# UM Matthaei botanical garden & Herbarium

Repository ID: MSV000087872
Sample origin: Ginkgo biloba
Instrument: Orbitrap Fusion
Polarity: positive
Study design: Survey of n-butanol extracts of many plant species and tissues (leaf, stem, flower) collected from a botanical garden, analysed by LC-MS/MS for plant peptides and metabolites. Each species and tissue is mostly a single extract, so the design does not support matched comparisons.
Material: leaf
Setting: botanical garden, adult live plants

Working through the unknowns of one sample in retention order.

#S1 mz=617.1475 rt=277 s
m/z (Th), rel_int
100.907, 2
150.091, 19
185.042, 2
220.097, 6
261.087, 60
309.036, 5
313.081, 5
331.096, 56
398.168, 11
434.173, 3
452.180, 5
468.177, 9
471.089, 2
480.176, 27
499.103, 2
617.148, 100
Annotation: Ion formula C27H30NaO15+; adduct and structure open.

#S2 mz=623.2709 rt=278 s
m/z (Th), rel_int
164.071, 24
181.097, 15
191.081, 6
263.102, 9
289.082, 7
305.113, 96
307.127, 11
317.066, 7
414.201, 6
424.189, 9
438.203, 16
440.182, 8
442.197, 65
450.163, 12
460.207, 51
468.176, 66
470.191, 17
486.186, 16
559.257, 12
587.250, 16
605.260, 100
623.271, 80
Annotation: C32H39N4O9+; most likely C32H38N4O9 as [M+H]+. No structure assigned. Estimated probability 0.74.
Peak formulas, by exact mass: 164.071 C9H10NO2+; 181.097 C9H13N2O2+; 191.081 C10H11N2O2+; 263.102 C13H15N2O4+; 289.082 C14H13N2O5+; 305.113 C15H17N2O5+; 317.066 C16H13O7+; 438.203 C24H28N3O5+; 440.182 C23H26N3O6+; 442.197 C23H28N3O6+; 450.163 C21H26N2O9+•; 460.207 C23H30N3O7+; 468.176 C24H26N3O7+; 559.257 C31H35N4O6+; 587.250 C32H35N4O7+; 605.260 C32H37N4O8+; 623.271 C32H39N4O9+ precursor

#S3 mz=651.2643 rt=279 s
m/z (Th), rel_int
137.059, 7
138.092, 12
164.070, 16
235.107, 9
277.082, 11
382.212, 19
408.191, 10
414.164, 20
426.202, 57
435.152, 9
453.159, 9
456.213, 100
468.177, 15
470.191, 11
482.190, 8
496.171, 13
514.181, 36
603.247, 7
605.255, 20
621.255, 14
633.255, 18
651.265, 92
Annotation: Best ion formula, uncertain: C33H39N4O10+. This scan alone may not settle the call. Estimated probability 0.70.
Peak formulas, by exact mass: 137.059 C8H9O2+; 138.092 C8H12NO+; 164.070 C9H10NO2+; 277.082 C13H13N2O5+; 382.212 C22H28N3O3+; 408.191 C20H28N2O7+•; 414.164 C18H26N2O9+•; 426.202 C23H28N3O5+; 435.152 C19H23N4O8+; 456.213 C24H30N3O6+; 468.177 C24H26N3O7+; 470.191 C21H30N2O10+•; 496.171 C25H26N3O8+; 514.181 C25H28N3O9+; 603.247 C32H35N4O8+; 621.255 C32H37N4O9+; 651.265 C33H39N4O10+ precursor

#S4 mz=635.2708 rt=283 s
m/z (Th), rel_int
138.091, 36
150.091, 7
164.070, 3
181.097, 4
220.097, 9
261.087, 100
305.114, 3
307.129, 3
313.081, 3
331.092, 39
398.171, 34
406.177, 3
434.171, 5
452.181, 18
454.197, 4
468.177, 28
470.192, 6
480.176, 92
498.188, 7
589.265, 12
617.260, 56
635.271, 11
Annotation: C33H39N4O9+; most likely C33H38N4O9 as [M+H]+. No structure assigned. Estimated probability 0.86.
Peak formulas, by exact mass: 138.091 C8H12NO+; 150.091 C9H12NO+; 220.097 C12H14NO3+; 261.087 C13H13N2O4+; 331.092 C16H15N2O6+; 398.171 C21H24N3O5+; 434.171 C24H24N3O5+; 452.181 C24H26N3O6+; 468.177 C24H26N3O7+; 470.192 C24H28N3O7+; 480.176 C25H26N3O7+; 498.188 C25H28N3O8+; 589.265 C32H37N4O7+; 617.260 C33H37N4O8+; 635.271 C33H39N4O9+ precursor

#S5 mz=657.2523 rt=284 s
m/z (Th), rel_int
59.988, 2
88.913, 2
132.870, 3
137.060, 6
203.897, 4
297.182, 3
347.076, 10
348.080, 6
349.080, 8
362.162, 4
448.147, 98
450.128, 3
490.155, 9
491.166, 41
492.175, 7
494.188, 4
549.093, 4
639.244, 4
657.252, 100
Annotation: C33H38N4NaO9+; most likely C33H38N4O9 as [M+Na]+. No structure assigned. Likely class: Tetrapyrroles and derivatives. Another ion of the same compound would help confirm this. Estimated probability 0.86.
Peak formulas, by exact mass: 137.060 C8H9O2+; 348.080 C13H15N3NaO7+; 349.080 C17H14N2NaO5+; 448.147 C22H23N3NaO6+; 491.166 C24H26N3NaO7+•; 492.175 C24H27N3NaO7+; 657.252 C33H38N4NaO9+ precursor

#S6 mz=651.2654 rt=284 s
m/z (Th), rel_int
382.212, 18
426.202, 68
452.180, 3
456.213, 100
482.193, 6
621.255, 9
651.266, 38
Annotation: Best ion formula, uncertain: C33H39N4O10+. This scan alone may not settle the call. Estimated probability 0.72.
Peak formulas, by exact mass: 382.212 C22H28N3O3+; 426.202 C23H28N3O5+; 456.213 C24H30N3O6+; 482.193 C25H28N3O7+; 621.255 C32H37N4O9+; 651.266 C33H39N4O10+ precursor

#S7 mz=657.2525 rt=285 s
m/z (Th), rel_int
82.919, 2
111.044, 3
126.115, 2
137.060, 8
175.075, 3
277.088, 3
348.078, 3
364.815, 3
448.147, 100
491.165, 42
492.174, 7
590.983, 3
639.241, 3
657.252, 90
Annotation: C33H38N4NaO9+; most likely C33H38N4O9 as [M+Na]+. No structure assigned. Another ion of the same compound would help confirm this. Estimated probability 0.86.
Peak formulas, by exact mass: 137.060 C8H9O2+; 448.147 C22H23N3NaO6+; 492.174 C24H27N3NaO7+; 657.252 C33H38N4NaO9+ precursor

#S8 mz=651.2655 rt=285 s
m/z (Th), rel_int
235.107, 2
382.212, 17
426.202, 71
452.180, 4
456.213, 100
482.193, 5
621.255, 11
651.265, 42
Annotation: Best ion formula, uncertain: C33H39N4O10+. This scan alone may not settle the call. Estimated probability 0.72.
Peak formulas, by exact mass: 382.212 C22H28N3O3+; 426.202 C23H28N3O5+; 456.213 C24H30N3O6+; 482.193 C25H28N3O7+; 621.255 C32H37N4O9+; 651.265 C33H39N4O10+ precursor
